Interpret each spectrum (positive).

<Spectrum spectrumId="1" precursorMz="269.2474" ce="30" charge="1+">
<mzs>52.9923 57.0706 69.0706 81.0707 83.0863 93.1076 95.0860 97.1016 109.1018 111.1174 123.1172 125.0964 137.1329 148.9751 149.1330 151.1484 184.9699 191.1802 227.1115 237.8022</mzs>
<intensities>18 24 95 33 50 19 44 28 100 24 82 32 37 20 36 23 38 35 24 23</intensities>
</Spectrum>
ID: Likely formula C17H32O2 ([M+H]+, ion C17H33O2+). Eluted at 7.0 min.
Ranked candidates for C17H32O2 [M+H]+: CC(O)CC1C(C)(O)CCC2C(C)(C)CCCC21C (0.16) | not listed (0.84)
Peak assignments: m/z 57.0706 C4H9+ | m/z 69.0706 C5H9+ | m/z 81.0707 C6H9+ | m/z 83.0863 C6H11+ | m/z 95.0860 C7H11+ | m/z 97.1016 C7H13+ | m/z 109.1018 C8H13+ | m/z 111.1174 C8H15+ | m/z 123.1172 C9H15+ | m/z 125.0964 C8H13O+ | m/z 137.1329 C10H17+ | m/z 151.1484 C11H19+ | m/z 191.1802 C14H23+ (C3H10O2 lost)

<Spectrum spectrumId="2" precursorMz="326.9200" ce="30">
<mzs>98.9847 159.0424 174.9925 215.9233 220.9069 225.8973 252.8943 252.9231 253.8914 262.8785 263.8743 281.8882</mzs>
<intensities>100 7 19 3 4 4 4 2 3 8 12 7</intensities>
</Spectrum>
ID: Reads as inorganic or metal-containing ion. The spectrum may be mixed. Eluted at 7.7 min.

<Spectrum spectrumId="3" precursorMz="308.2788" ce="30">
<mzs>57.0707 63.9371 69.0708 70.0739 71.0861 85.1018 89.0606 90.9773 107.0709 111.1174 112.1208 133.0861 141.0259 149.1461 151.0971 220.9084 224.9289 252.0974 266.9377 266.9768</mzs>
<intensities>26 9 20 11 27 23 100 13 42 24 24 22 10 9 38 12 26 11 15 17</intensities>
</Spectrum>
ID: Ion formula probably C16H38NO4+. Another ion of the same compound would help confirm this. Eluted at 9.0 min.
Peak assignments: m/z 57.0707 C4H9+ | m/z 69.0708 C5H9+ | m/z 71.0861 C5H11+ | m/z 85.1018 C6H13+ | m/z 107.0709 C4H11O3+ | m/z 111.1174 C8H15+ | m/z 151.0971 C6H15O4+

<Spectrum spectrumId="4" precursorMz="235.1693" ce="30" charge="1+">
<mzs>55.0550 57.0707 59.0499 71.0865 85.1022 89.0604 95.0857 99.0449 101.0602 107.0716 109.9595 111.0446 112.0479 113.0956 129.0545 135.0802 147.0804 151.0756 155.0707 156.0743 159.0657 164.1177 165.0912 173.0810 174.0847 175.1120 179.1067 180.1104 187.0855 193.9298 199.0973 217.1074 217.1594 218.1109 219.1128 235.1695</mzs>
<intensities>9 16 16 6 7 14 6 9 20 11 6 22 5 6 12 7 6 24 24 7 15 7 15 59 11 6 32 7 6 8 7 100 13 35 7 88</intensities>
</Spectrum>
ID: Ion formula probably C15H23O2+. This spectrum alone may not be enough to confirm it. Some main peaks are unassigned, so the spectrum may be mixed. Eluted at 8.3 min.

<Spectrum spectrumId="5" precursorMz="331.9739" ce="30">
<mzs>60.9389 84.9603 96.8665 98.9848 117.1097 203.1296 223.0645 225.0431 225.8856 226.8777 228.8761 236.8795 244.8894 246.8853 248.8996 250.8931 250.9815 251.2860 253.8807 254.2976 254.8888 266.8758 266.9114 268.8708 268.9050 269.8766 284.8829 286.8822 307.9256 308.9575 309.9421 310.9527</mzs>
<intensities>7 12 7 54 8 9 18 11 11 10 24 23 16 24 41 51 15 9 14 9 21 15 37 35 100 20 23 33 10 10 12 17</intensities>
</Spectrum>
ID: Reads as inorganic or metal-containing ion. Eluted at 9.1 min.

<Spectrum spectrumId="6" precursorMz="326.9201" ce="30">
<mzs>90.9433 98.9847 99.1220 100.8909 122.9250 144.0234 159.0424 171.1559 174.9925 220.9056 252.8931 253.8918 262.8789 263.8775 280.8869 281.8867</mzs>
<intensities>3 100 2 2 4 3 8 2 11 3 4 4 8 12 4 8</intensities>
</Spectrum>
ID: Reads as inorganic or metal-containing ion. The spectrum may be mixed. Eluted at 8.4 min.

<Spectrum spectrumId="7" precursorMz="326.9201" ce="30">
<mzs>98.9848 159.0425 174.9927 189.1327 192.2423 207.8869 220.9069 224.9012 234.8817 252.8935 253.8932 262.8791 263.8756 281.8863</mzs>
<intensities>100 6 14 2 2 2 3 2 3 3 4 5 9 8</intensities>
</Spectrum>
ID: Reads as inorganic or metal-containing ion. The spectrum may be mixed. Eluted at 9.2 min.

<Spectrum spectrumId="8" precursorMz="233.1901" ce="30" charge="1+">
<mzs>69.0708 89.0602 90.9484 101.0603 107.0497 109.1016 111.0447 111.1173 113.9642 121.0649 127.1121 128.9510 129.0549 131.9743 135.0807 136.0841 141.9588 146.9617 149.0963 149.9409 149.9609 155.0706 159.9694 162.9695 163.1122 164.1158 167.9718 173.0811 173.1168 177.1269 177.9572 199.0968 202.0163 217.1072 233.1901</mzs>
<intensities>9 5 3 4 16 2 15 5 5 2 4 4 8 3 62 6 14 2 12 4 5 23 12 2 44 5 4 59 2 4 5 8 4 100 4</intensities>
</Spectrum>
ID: Ion formula probably C16H25O+. This spectrum alone may not be enough to confirm it. Some main peaks are unassigned, so the spectrum may be mixed. Eluted at 8.0 min.

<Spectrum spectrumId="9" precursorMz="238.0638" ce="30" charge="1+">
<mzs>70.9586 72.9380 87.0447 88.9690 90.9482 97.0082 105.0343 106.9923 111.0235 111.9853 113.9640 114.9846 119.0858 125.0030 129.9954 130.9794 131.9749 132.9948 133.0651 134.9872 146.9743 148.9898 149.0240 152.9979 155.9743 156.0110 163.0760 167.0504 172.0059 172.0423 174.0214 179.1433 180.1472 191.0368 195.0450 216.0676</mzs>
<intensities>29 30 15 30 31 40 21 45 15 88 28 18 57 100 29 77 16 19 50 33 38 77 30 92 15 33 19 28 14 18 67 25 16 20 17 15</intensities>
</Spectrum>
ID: No annotation. Eluted at 8.7 min.

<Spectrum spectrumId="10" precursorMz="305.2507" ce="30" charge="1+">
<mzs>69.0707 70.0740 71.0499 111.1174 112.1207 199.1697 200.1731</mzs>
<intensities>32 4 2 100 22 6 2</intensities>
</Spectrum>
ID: Ion formula probably C16H34NO4+. The selected precursor is its M+1 isotope peak. Eluted at 9.4 min.

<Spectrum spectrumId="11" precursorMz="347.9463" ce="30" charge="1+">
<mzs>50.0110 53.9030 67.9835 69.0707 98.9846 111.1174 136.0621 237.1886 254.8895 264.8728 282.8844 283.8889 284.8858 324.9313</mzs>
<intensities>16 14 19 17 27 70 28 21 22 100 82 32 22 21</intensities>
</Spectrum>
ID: Reads as inorganic or metal-containing ion. Eluted at 9.2 min.

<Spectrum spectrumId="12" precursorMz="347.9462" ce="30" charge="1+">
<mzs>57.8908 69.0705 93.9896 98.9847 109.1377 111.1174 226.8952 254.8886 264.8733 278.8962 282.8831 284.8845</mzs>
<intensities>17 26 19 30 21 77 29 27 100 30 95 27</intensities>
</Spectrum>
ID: Reads as inorganic or metal-containing ion. Eluted at 7.7 min.

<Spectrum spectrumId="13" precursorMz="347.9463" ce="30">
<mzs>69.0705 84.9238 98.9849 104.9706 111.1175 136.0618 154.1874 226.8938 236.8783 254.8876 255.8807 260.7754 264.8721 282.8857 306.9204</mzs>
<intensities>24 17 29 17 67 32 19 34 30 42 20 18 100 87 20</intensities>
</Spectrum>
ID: Reads as inorganic or metal-containing ion. Eluted at 7.1 min.

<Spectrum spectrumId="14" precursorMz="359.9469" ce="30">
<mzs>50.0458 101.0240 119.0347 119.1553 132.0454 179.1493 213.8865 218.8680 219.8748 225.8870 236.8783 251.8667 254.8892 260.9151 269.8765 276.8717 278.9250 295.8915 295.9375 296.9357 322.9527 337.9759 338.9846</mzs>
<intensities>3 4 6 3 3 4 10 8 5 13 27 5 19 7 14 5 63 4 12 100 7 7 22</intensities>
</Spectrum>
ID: Reads as inorganic or metal-containing ion. Eluted at 8.2 min.

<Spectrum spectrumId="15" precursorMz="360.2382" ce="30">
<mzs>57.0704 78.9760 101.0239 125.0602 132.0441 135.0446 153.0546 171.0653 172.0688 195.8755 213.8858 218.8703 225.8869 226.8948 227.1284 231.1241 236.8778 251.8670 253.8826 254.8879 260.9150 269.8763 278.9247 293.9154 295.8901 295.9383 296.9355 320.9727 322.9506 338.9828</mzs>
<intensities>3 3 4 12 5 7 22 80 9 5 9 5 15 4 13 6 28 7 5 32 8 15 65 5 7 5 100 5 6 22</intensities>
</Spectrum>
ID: Likely formula C18H30O6 ([M+NH4]+, ion C18H34NO6+). Some main peaks are unassigned, so the spectrum may be mixed. The spectrum may be mixed. Eluted at 7.4 min.

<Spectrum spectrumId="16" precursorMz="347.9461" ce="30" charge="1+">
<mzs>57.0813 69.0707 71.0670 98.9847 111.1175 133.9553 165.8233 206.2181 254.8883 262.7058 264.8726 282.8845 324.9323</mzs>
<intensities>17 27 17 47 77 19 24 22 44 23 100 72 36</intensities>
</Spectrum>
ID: Reads as inorganic or metal-containing ion. Eluted at 8.7 min.

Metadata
Species named by the depositors: Reticulitermes speratus
Mass spectrometer: Q Exactive
Sample metadata: isolate: QF_MT548; tissue: Queen food; organism: Reticulitermes speratus
Repository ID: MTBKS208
